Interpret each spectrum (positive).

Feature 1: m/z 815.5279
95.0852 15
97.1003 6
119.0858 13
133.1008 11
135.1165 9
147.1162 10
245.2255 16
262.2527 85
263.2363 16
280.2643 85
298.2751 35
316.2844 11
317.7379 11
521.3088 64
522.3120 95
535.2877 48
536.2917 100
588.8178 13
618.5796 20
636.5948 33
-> Fragments with one fitting formula: 133.1008 C10H13+, 119.0858 C9H11+, 95.0852 C7H11+. Retention 16.4 min.

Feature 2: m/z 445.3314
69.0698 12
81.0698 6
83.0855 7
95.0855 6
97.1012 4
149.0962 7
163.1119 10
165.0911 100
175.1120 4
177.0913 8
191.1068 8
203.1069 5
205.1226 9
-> Fragments with one fitting formula: 165.0911 C10H13O2+, 163.1119 C11H15O+, 69.0698 C5H9+. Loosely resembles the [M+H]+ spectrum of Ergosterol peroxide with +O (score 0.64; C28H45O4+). Retention 16.3 min.

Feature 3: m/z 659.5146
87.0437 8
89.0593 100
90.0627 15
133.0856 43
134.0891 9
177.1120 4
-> Likely formula C33H68O11 ([M+NH4]+, ion C33H72NO11+). What was isolated is the M+1 isotope of that ion. Estimated probability 0.77. Retention 16.5 min.

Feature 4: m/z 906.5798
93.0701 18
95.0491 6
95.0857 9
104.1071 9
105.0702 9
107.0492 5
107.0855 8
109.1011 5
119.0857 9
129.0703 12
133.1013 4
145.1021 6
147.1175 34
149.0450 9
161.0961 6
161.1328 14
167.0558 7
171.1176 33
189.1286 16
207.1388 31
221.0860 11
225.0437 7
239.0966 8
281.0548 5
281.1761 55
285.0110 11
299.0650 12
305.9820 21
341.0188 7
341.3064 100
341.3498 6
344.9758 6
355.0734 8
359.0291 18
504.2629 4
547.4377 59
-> Fragments with one fitting formula: 119.0857 C9H11+, 105.0702 C8H9+, 93.0701 C7H9+. Retention 16.2 min.

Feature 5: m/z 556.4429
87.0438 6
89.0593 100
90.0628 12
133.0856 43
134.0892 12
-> Tentatively Octaethylene glycol monododecyl ether, CCCCCCCCCCCCOCCOCCOCCOCCOCCOCCOCCOCCO or a related isomer (C28H58O9, [M+NH4]+). Class: Organooxygen compounds. Estimated probability 0.51. Retention 16.6 min.
Chance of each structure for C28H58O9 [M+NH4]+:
  Octaethylene glycol monododecyl ether, CCCCCCCCCCCCOCCOCCOCCOCCOCCOCCOCCOCCO 0.41
  other 0.59

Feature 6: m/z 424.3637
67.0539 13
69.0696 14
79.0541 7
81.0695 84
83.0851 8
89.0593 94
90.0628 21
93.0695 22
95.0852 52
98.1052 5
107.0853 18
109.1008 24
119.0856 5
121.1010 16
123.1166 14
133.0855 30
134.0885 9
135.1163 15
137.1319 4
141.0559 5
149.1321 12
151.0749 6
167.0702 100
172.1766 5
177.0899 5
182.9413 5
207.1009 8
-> The ion is C22H50NO6+. Class: Organooxygen compounds. A better scan would help confirm this. Estimated probability 0.96. Retention 16.5 min.

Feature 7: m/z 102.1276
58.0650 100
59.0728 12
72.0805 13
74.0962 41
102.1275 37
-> Precursor loses C2H4 to 74.0962. [M+H]+ of C6H15N, probably Triethylamine, CCN(CC)CC. Class: Organonitrogen compounds. Estimated probability 0.81. Retention 16.6 min.
Chance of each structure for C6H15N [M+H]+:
  Triethylamine, CCN(CC)CC 0.81
  other 0.19

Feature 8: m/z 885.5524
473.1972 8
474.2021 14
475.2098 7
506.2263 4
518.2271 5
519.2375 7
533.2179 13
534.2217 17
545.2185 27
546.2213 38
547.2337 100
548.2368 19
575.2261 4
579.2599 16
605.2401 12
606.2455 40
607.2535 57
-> Tentative composition C55H73N4O6+. Estimated probability 0.51. Retention 16.3 min.
Chance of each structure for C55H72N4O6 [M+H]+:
  Pheophytin-b, C=Cc1c(C)c2cc3nc(c4c5[nH]c(cc6nc(cc1[nH]2)C(C=O)=C6CC)c(C)c5C(=O)C4C(=O)OC)C(CCC(=O)OCC=C(C)CCCC(C)CCCC(C)CCCC(C)C)C3C 0.16
  C=CC1=C(C)C2=NC1=CC1=NC(=CC3=NC4=C(C5=NC(=C2)C(C)C5CCC(=O)OCC=C(C)CCCC(C)CCCC(C)CCCC(C)C)C(O)(C(=O)OC)C(=O)C4=C3C)C(CC)=C1C 0.11
  other 0.73

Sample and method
Organism or sample type: Piper arboreum
Method: Orbitrap ID-X, LC-MS/MS
Dataset: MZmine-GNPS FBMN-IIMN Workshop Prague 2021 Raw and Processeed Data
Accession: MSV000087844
